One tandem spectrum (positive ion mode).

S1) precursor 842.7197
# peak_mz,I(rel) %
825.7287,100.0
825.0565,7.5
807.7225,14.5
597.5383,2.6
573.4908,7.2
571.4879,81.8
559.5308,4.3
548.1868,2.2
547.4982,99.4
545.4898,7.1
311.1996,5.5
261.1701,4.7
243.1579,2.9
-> Ion formula C53H96NO6+; adduct and structure open. This scan alone may not settle the call. Eluted at 26.6 min.

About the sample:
Source given for the study: soil microbial community
MS platform: LTQ Orbitrap Velos Pro
Method: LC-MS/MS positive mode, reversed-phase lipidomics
Treatment: dry soil, no rewetting
Time: 0 min after wet-up
Material: arid grassland soil
Dataset: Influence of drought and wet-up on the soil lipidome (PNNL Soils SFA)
